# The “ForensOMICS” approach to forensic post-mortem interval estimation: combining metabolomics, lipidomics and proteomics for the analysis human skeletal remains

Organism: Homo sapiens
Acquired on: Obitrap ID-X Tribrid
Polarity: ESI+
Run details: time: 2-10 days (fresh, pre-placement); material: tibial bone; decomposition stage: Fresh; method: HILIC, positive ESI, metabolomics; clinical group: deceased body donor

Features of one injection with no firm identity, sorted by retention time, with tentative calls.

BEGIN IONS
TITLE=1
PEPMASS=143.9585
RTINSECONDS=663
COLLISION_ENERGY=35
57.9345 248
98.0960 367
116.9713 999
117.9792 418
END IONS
Likely inorganic or metal-containing ion.

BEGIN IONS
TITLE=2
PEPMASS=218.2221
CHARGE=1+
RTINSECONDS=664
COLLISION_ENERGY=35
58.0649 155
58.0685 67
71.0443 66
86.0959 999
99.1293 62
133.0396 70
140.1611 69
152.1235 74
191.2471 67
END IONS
Likely formula C11H27N3O ([M+H]+, ion C11H28N3O+). Class: Organonitrogen compounds. This scan alone may not settle the call.
Peak formulas, by exact mass: 58.0649 = C3H8N+; 86.0959 = C5H12N+

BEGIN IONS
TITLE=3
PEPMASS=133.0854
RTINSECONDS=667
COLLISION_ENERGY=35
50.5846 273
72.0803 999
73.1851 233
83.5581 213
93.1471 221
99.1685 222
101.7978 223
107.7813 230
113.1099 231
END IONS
Ion formula C6H13O3+; adduct and structure open. This scan alone may not settle the call. Some main peaks are unassigned, so the spectrum may be mixed.

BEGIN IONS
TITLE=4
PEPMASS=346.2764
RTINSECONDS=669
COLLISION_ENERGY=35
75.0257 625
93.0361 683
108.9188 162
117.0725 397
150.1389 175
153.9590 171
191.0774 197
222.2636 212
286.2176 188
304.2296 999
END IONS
Neutral losses: C3H6 to 304.2296. Tentative formulas, best first: C19H40NO2S+ (score 0.19, explains 63%).

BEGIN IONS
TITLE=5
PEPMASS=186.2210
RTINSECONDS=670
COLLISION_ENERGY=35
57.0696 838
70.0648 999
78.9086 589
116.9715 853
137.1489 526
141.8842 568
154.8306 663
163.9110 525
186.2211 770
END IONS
Best ion formula, uncertain: C12H28N+. Some main peaks are unassigned, so the spectrum may be mixed.

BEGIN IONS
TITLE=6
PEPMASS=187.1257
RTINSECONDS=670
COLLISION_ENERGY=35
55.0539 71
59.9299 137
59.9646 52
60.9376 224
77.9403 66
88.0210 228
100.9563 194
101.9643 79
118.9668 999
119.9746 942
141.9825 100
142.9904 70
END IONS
Ion formula C9H19N2S+; adduct and structure open. This scan alone may not settle the call. Some main peaks are unassigned, so the spectrum may be mixed. The spectrum may be mixed.

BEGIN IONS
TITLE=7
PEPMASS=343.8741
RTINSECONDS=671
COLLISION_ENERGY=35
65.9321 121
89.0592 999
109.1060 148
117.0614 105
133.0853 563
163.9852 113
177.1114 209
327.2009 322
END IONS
Unassigned. The spectrum may be mixed.

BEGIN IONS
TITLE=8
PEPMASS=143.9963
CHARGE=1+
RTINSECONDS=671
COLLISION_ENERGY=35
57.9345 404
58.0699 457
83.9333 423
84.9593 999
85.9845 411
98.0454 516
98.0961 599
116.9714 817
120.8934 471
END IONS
Likely inorganic or metal-containing ion.

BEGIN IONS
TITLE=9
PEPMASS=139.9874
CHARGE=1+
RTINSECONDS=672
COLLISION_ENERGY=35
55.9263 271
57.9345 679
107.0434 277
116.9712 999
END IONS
Likely inorganic or metal-containing ion.

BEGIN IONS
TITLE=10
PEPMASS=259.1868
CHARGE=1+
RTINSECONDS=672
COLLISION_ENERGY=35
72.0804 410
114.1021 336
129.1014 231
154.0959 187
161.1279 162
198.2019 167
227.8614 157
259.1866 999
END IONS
Likely formula C10H22N6O2 ([M+H]+, ion C10H23N6O2+). Class: Carboxylic acids and derivatives. This scan alone may not settle the call.
Peak formulas, by exact mass: 72.0804 = C4H10N+; 114.1021 = C5H12N3+; 129.1014 = C6H13N2O+; 154.0959 = C7H12N3O+; 161.1279 = C7H17N2O2+ (C3H6N4 lost); 259.1866 = C10H23N6O2+ precursor

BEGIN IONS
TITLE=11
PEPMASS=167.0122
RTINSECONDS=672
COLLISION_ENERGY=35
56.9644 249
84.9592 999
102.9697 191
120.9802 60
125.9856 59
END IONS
Probably not a sample metabolite as such: calcium adduct ion, CaC5H7N2O2+.

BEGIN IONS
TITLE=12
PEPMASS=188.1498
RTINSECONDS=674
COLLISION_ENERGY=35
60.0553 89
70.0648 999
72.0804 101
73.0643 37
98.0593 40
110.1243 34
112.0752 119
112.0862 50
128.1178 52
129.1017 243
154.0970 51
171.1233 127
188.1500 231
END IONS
[M+H]+ of C7H17N5O; best candidate, uncertain: 2-amino-5-(diaminomethylideneamino)-N-methylpentanamide, CNC(=O)C(N)CCCN=C(N)N. Class: Carboxylic acids and derivatives.
Structure candidates for C7H17N5O [M+H]+, most likely first: 2-amino-5-(diaminomethylideneamino)-N-methylpentanamide, CNC(=O)C(N)CCCN=C(N)N, p=0.63; none of these, p=0.37
Peak formulas, by exact mass: 70.0648 = C4H8N+; 72.0804 = C4H10N+; 112.0862 = C5H10N3+ (C2H8N2O lost); 128.1178 = C6H14N3+ (CH4N2O lost); 129.1017 = C6H13N2O+ (CH5N3 lost); 171.1233 = C7H15N4O+ (NH3 lost); 188.1500 = C7H18N5O+ precursor

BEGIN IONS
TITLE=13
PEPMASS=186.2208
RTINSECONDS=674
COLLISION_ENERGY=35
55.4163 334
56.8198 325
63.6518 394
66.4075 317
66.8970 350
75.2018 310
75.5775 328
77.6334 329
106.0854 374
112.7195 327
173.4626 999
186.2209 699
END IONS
Best ion formula, uncertain: C12H28N+. This scan alone may not settle the call. Some main peaks are unassigned, so the spectrum may be mixed.

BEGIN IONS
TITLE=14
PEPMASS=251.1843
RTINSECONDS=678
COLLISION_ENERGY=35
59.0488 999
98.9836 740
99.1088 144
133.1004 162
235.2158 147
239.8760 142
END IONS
Best ion formula, uncertain: C12H27O5+. This scan alone may not settle the call. Some main peaks are unassigned, so the spectrum may be mixed.

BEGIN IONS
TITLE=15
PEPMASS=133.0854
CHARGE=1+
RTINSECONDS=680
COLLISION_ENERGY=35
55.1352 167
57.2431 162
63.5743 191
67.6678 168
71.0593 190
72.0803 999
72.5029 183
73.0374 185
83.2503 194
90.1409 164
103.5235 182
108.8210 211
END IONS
Ion formula C6H13O3+; adduct and structure open. Some main peaks are unassigned, so the spectrum may be mixed.
